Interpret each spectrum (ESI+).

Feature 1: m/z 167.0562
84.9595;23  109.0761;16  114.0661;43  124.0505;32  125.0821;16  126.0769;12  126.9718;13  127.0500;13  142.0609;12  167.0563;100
C6H7N4O2+; most likely C6H6N4O2 as [M+H]+. No structure assigned. tR 493 s.

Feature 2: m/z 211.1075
68.0499;1[C4H6N+]  70.0654;21[C4H8N+]  86.0601;20[C4H8NO+]  98.0600;8[C5H8NO+]  114.0549;7[C5H8NO2+ loss of C5H7NO]  119.9569;1  164.0821;1  168.9458;1  194.0927;3  211.1076;100[C10H15N2O3+ precursor]
Tentatively Cyclic-Pro-hyp, O=C1C2CC(O)CN2C(=O)C2CCCN12 or a related isomer (C10H14N2O3, [M+H]+). tR 493 s.
Structure candidates for C10H14N2O3 [M+H]+, most likely first: Cyclic-Pro-hyp, O=C1C2CC(O)CN2C(=O)C2CCCN12: 0.61 | other: 0.39

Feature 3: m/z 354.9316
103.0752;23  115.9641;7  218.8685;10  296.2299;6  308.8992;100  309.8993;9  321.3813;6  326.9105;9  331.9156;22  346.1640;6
Likely inorganic or metal-containing ion. tR 494 s.

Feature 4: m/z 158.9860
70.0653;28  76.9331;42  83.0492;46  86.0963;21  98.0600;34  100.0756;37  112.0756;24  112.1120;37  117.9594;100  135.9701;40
No confident match or formula. tR 494 s.

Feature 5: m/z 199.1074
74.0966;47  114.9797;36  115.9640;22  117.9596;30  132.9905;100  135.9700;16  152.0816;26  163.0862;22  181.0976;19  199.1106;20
Ion formula probably C9H15N2O3+. This ion alone may not settle the call. Some main peaks are unassigned, so the spectrum may be mixed. tR 495 s.

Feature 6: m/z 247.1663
61.0400;3  84.0443;14  91.0542;31[C7H7+]  124.0869;100[C6H10N3+]  129.0656;21  134.9860;3  136.0757;8  138.9807;22  182.9707;19  205.9114;3
C12H19N6+; most likely C6H9N3 as [2M+H]+. No structure assigned. This ion alone may not settle the call. tR 495 s.

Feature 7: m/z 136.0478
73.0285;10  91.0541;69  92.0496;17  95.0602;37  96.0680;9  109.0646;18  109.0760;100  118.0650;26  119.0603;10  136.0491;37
By mass alone: 73.0285 C3H5O2+. tR 496 s.

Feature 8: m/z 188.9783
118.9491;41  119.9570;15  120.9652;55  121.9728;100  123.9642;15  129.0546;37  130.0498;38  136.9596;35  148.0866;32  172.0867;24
Likely inorganic or metal-containing ion. This scan alone may not settle the call. tR 497 s.

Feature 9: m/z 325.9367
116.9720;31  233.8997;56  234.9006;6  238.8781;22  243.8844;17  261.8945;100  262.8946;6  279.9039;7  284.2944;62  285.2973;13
Likely inorganic or metal-containing ion. tR 497 s.

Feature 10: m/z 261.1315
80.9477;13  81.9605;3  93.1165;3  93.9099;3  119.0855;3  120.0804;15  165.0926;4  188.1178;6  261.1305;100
By mass alone: 120.0804 C8H10N+, 119.0855 C9H11+. Possible markers: 120.0804 (phenylalanine immonium). tR 498 s.

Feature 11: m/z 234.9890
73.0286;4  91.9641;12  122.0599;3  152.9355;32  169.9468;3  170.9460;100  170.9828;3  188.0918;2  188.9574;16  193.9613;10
Likely inorganic or metal-containing ion. tR 498 s.

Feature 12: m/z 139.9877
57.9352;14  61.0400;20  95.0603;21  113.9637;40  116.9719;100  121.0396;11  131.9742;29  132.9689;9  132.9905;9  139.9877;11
Likely inorganic or metal-containing ion. tR 499 s.

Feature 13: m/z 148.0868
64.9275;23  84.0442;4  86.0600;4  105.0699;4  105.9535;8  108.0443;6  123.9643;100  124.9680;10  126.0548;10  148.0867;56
Ion formula probably C8H10N3+. This ion alone may not settle the call. Some main peaks are unassigned, so the spectrum may be mixed. tR 500 s.

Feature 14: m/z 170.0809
72.0446;57[C3H6NO+ loss of C5H6O2]  84.0445;81[C4H6NO+ loss of C4H6O2]  89.0710;74  90.9031;37  97.0648;34[C6H9O+ loss of C2H3NO2]  100.0756;64[C5H10NO+ loss of C3H2O2]  130.0499;100[C5H8NO3+ loss of C3H4]  131.9300;40  149.9404;88  154.0865;19
Ion formula C8H12NO3+; adduct and structure open. This scan alone may not settle the call. tR 501 s.

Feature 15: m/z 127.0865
59.0608;53[C2H7N2+ loss of C4H4O]  69.0337;33[C4H5O+ loss of C2H6N2]  81.0338;24[C5H5O+ loss of CH6N2]  82.0653;46[C5H8N+ loss of CH3NO]  85.0396;43[C3H5N2O+ loss of C3H6]  85.0760;58[C4H9N2+ loss of C2H2O]  86.0601;55[C4H8NO+ loss of C2H3N]  86.0964;30  108.0443;100  127.0865;93[C6H11N2O+ precursor]
Ion formula C6H11N2O+; adduct and structure open. tR 501 s.

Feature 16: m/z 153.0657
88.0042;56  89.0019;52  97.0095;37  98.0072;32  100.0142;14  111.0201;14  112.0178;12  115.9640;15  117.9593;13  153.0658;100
Ion formula probably C7H9N2O2+. tR 501 s.

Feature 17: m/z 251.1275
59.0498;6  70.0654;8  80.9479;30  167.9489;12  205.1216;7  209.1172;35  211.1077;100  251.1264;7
Precursor loses C2H2O to 209.1172. By mass alone: 70.0654 C4H8N+. tR 501 s.

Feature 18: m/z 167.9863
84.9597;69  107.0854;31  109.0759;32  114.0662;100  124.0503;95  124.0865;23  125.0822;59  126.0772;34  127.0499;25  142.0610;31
Not annotated. tR 502 s.

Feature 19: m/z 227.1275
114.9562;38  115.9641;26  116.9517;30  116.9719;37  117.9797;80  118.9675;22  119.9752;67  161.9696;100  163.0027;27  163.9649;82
Ion formula probably C12H19O4+. The call may need more than this one scan. Some main peaks are unassigned, so the spectrum may be mixed. tR 505 s.

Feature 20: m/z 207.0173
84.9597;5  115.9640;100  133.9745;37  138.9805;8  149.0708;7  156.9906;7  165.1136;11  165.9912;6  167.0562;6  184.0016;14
Unassigned. tR 508 s.

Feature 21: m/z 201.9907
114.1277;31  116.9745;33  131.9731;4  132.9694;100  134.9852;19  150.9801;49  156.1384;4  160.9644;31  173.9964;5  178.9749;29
Likely inorganic or metal-containing ion. tR 510 s.

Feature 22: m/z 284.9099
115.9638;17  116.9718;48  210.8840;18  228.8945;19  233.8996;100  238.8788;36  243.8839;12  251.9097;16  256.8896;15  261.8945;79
Likely inorganic or metal-containing ion. tR 511 s.

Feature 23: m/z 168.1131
84.9599;32  109.0762;60[C6H9N2+ loss of C2H5NO]  114.0662;100[C4H8N3O+ loss of C4H6]  124.0503;77[C5H6N3O+ loss of C3H8]  125.0821;56  126.0772;39  126.1023;31[C6H12N3+ loss of C2H2O]  127.0502;31  142.0610;35  168.1133;44[C8H14N3O+ precursor]
C8H14N3O+; most likely C8H13N3O as [M+H]+. No structure assigned. tR 511 s.
Structure candidates for C8H13N3O [M+H]+, most likely first: CC(=O)N(C)CCc1c[nH]cn1 (in silico): 0.11 | other: 0.89

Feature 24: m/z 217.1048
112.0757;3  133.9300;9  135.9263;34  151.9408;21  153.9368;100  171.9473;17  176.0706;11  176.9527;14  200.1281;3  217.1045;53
Likely inorganic or metal-containing ion. tR 511 s.

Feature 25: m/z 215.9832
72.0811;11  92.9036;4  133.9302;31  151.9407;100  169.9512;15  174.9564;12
Likely inorganic or metal-containing ion. tR 512 s.

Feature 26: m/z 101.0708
59.0608;58[C2H7N2+ loss of C2H2O]  60.0448;12[C2H6NO+ loss of C2H3N]  61.0400;100  101.0709;3[C4H9N2O+ precursor]
Ion formula probably C4H9N2O+. tR 512 s.

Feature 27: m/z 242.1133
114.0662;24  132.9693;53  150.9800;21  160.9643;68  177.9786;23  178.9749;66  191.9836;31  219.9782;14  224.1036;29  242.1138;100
Likely inorganic or metal-containing ion. tR 512 s.

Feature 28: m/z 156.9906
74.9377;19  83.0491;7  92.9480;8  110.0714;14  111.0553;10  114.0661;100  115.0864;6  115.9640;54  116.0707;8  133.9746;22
Likely inorganic or metal-containing ion. This scan alone may not settle the call. tR 513 s.

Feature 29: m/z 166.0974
83.0604;28[C4H7N2+ loss of C4H5NO]  84.9597;12  107.0603;9[C6H7N2+ loss of C2H5NO]  120.0807;51  124.0505;25[C5H6N3O+ loss of C3H6]  124.0868;100[C6H10N3+ loss of C2H2O]  125.0711;11[C6H9N2O+ loss of C2H3N]  125.0821;43  148.0865;19[C8H10N3+ loss of H2O]  166.0972;68[C8H12N3O+ precursor]
C8H12N3O+; most likely C8H11N3O as [M+H]+. No structure assigned. tR 513 s.
Structure candidates for C8H11N3O [M+H]+, most likely first: N-(4,6-dimethylpyrimidin-2-yl)acetamide, CC(=O)Nc1nc(C)cc(C)n1: 0.10 | other: 0.90

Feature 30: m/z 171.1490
72.0446;34[C3H6NO+ loss of C6H13N]  83.0857;16[C6H11+ loss of C3H8N2O]  84.0444;67[C4H6NO+ loss of C5H13N]  89.0709;56[C3H9N2O+ loss of C6H10]  95.0126;10  100.0756;45[C5H10NO+ loss of C4H9N]  125.0710;11  126.0915;11[C7H12NO+ loss of C2H7N]  130.0499;79  171.1492;100[C9H19N2O+ precursor]
Ion formula C9H19N2O+; adduct and structure open. tR 513 s.

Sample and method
Source: Homo sapiens
Acquired on: Q Exactive
Preparation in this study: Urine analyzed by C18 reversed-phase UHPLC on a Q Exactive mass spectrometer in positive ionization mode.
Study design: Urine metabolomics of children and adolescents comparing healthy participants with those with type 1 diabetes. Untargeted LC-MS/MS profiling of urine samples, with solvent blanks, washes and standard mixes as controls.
Method: C18 RP-UHPLC positive mode, Q Exactive
Clinical group: type 1 diabetes
Material: urine
Dataset: SEED Grants - - Urine
Accession: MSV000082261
